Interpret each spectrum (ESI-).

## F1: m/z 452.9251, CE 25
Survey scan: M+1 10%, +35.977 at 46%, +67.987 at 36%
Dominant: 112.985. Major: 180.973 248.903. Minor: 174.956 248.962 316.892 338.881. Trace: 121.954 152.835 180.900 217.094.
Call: Likely inorganic or metal-containing ion. (p = 0.80). Retention time: 2.5 min.

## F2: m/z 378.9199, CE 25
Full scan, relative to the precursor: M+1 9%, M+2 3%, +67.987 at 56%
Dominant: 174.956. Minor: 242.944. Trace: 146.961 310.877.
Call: Likely inorganic or metal-containing ion. (p = 0.80). Retention time: 2.4 min.

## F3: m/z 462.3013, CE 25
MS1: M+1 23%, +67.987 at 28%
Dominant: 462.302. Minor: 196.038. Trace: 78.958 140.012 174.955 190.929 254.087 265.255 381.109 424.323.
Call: Ion formula C23H45NO6P-; adduct and structure open. Retention time: 2.5 min.

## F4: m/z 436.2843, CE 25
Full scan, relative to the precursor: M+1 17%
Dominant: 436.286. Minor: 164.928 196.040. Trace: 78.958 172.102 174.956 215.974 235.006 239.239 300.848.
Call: Ion formula probably C21H43NO6P-. (p = 0.73). Retention time: 2.5 min.
Fragment ions: 78.958 = O3P-; 196.040 = C5H11NO5P-; 239.239 = C16H31O-; 436.286 = C21H43NO6P- precursor

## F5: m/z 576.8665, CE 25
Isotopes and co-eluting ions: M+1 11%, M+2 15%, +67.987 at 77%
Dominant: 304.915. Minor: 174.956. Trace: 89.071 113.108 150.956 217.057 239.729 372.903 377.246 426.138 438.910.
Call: Likely inorganic or metal-containing ion. (p = 0.80). Retention time: 2.5 min.

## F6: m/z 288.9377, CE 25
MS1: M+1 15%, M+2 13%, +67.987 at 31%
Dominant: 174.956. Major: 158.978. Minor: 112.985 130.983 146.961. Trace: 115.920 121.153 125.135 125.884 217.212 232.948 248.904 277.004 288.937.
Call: Likely inorganic or metal-containing ion. (p = 0.80). Retention time: 2.5 min.

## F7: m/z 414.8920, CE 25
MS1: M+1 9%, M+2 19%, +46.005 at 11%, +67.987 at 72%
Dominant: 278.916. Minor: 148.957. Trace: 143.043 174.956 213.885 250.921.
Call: Likely inorganic or metal-containing ion. (p = 0.80). Retention time: 2.5 min.

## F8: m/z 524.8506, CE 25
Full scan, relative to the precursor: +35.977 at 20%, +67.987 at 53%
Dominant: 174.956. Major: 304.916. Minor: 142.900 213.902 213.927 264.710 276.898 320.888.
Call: Likely inorganic or metal-containing ion. (p = 0.80). Retention time: 2.5 min.

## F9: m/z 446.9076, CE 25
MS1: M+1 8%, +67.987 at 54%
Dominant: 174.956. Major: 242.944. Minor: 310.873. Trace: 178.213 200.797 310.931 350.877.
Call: Likely inorganic or metal-containing ion. (p = 0.80). Retention time: 2.5 min.

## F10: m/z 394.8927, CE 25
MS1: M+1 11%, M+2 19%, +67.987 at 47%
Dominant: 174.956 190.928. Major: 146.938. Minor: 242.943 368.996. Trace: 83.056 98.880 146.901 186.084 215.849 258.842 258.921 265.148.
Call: Likely inorganic or metal-containing ion. (p = 0.80). Retention time: 2.5 min.

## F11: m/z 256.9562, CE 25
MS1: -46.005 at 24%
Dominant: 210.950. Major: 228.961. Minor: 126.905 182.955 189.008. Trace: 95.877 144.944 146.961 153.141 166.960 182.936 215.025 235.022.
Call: Likely inorganic or metal-containing ion. (p = 0.80). Retention time: 2.5 min.

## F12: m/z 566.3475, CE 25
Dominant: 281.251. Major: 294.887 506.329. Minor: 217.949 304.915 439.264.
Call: Ion formula C27H53NO9P-; adduct and structure open. The spectrum may be mixed. Retention time: 2.5 min.

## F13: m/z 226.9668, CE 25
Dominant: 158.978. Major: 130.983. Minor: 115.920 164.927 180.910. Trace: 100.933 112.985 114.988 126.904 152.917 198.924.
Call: Likely inorganic or metal-containing ion. (p = 0.80) The spectrum may be mixed. Retention time: 2.5 min.

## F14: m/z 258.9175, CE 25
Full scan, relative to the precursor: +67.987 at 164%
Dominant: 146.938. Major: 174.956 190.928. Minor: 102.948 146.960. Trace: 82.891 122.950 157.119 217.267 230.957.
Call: Likely inorganic or metal-containing ion. (p = 0.80). Retention time: 2.5 min.

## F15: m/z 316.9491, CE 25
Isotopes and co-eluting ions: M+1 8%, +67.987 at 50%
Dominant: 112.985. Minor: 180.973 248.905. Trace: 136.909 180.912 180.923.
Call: Likely inorganic or metal-containing ion. (p = 0.80). Retention time: 2.5 min.

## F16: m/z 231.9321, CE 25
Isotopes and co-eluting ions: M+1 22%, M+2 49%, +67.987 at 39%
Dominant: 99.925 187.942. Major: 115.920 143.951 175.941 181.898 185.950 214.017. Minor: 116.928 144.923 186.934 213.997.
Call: Likely inorganic or metal-containing ion. (p = 0.80). Retention time: 2.5 min.

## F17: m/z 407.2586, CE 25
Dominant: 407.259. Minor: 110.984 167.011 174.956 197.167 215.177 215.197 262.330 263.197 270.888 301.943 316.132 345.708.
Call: Ion formula C20H40O6P-; adduct and structure open. This scan alone may not settle the call. Much of the strong signal is not assigned to this ion. Retention time: 2.5 min.

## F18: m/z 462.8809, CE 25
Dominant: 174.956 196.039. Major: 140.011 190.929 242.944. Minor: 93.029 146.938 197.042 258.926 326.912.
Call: Likely inorganic or metal-containing ion. (p = 0.80) The spectrum may be mixed. Retention time: 2.5 min.

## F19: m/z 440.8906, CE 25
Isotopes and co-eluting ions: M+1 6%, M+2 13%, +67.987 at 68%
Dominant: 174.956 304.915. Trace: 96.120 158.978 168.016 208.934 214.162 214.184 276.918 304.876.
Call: Likely inorganic or metal-containing ion. This scan alone may not settle the call. (p = 0.78). Retention time: 2.5 min.

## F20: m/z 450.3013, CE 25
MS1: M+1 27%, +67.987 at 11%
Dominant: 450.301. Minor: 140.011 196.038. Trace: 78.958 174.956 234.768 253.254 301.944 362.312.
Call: Ion formula C22H45NO6P-; adduct and structure open. This scan alone may not settle the call. (p = 0.98). Retention time: 2.5 min.
Fragment ions: 78.958 = O3P-; 196.038 = C5H11NO5P-; 253.254 = C17H33O-; 450.301 = C22H45NO6P- precursor

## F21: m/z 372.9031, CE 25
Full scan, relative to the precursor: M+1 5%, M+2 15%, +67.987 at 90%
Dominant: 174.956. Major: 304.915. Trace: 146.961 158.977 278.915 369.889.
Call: Likely inorganic or metal-containing ion. (p = 0.80). Retention time: 2.5 min.

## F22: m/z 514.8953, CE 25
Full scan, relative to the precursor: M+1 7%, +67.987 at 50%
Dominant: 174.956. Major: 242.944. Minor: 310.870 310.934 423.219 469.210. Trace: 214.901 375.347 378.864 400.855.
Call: Likely inorganic or metal-containing ion. (p = 0.80). Retention time: 2.5 min.

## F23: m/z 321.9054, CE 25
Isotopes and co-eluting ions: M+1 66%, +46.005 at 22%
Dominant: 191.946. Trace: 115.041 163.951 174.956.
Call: Likely inorganic or metal-containing ion. (p = 0.80). Retention time: 2.5 min.

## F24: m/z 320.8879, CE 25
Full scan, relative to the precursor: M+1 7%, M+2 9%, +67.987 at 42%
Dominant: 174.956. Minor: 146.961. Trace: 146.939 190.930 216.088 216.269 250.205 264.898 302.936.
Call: Likely inorganic or metal-containing ion. (p = 0.80). Retention time: 2.5 min.

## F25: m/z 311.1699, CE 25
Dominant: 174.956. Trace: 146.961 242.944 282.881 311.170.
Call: Ion formula probably C17H27O3S-. The call may need more than this one scan. Much of the strong signal is not assigned to this ion. The spectrum may be mixed. Retention time: 2.5 min.

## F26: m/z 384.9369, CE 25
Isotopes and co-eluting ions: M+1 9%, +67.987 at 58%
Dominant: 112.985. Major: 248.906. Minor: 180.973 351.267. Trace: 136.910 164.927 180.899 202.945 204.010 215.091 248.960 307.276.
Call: Likely inorganic or metal-containing ion. (p = 0.80). Retention time: 2.5 min.

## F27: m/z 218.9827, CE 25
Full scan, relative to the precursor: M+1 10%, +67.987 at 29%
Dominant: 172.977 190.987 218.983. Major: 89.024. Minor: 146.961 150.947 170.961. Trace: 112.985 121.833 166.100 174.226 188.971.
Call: Likely inorganic or metal-containing ion. (p = 0.80). Retention time: 2.5 min.

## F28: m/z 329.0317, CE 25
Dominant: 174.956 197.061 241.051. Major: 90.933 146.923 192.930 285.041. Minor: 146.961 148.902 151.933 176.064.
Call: C16H9O8-; most likely C16H10O8 as [M-H]-. No structure assigned. Much of the strong signal is not assigned to this ion. The spectrum may be mixed. Retention time: 2.5 min.

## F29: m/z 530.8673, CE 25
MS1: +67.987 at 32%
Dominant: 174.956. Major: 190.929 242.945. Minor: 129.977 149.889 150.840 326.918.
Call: Likely inorganic or metal-containing ion. (p = 0.80). Retention time: 2.5 min.

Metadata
Organism: Homo sapiens
MS platform: ABI Sciex 6600 TripleTOF
Strain: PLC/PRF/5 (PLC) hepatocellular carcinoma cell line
Material: Cultured cells
Genotype: wild type
Sample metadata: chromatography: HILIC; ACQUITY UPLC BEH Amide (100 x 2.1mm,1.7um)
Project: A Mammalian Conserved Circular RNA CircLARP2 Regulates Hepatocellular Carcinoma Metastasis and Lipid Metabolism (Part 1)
